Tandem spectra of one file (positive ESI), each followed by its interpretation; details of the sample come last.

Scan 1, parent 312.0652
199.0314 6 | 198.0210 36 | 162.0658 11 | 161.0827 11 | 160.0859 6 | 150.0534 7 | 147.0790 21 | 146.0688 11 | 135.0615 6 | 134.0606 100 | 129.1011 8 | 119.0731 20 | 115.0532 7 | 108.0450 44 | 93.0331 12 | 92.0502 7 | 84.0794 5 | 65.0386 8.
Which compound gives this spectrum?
Tentatively N4-acetyl-5-hydroxysulfamethoxazole*, CC(=O)Nc1ccc(S(=O)(=O)Nc2cc(CO)on2)cc1 (C12H13N3O5S, [M+H]+). Confidence 0.60. RT 199 s.
Fragment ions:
- 65.0386 C5H5+
- 92.0502 C6H6N+
- 93.0331 C6H5O+
- 108.0450 C6H6NO+
- 119.0731 C8H9N+•
- 134.0606 C8H8NO+
- 147.0790 C8H9N3+•
- 161.0827 C10H11NO+•
- 162.0658 C8H8N3O+
Possible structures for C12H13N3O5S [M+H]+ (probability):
- N4-acetyl-5-hydroxysulfamethoxazole*, CC(=O)Nc1ccc(S(=O)(=O)Nc2cc(CO)on2)cc1, p=60%
- none of these, p=40%

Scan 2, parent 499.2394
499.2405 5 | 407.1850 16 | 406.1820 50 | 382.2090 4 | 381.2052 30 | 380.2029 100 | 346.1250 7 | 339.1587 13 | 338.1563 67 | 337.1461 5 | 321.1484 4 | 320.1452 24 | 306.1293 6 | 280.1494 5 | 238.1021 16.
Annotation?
[M+H]+ of C31H31FN2O3, probably CC(C)c1c(C(=O)Nc2ccccc2)c(-c2ccccc2)c(-c2ccc(F)cc2)n1CCCCC(=O)O. Confidence 0.74. RT 424 s.
Fragment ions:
- 238.1021 C16H13FN+
- 280.1494 C19H19FN+
- 306.1293 C20H17FNO+
- 320.1452 C21H19FNO+
- 338.1563 C21H21FNO2+
- 346.1250 C22H17FNO2+
- 380.2029 C24H27FNO2+
- 499.2405 precursor
Possible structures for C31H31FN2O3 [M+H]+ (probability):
- CC(C)c1c(C(=O)Nc2ccccc2)c(-c2ccccc2)c(-c2ccc(F)cc2)n1CCCCC(=O)O, p=74%
- none of these, p=26%

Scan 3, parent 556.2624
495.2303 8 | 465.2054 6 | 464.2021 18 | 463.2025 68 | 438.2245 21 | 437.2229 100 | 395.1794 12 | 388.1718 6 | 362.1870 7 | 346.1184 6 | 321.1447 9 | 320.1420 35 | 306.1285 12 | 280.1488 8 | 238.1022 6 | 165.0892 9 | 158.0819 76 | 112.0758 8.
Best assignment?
By mass alone: 158.0819 C7H12NO3+, 112.0758 C6H10NO+. RT 394 s.

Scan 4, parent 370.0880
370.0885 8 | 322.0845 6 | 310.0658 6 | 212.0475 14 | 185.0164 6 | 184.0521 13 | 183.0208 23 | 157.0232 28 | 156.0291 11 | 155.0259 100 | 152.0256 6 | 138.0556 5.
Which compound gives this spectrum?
Ion C17H21ClNO4S+, likely [M+H]+ of C17H20ClNO4S; structure open. Class: Carboxylic acids and derivatives. Confidence 0.77. RT 328 s.
Fragment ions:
- 138.0556 C7H8NO2+
- 152.0256 C8H7ClN+
- 155.0259 C8H8ClO+
- 183.0208 C9H8ClO2+
- 184.0521 C9H11ClNO+
- 185.0164 C12H6Cl+
- 212.0475 C10H11ClNO2+
- 310.0658 C15H17ClNO2S+ (C2H4O2 lost)
- 322.0845 C16H17ClNO4+ (CH4S lost)
- 370.0885 precursor
Possible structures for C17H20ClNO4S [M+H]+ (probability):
- COC(=O)C(c1ccccc1Cl)N1CCC(SC)C(=CC(=O)O)C1 (in silico), p=17%
- none of these, p=83%

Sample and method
Organism: Homo sapiens
Acquired on: maXis
This injection: material: blood plasma; mdd onset: After HIV; clinical group: HIV+, Current MDD
Title: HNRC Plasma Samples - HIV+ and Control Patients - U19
Tags: U19, HIV, Depression, Human, Plasma, HNRC
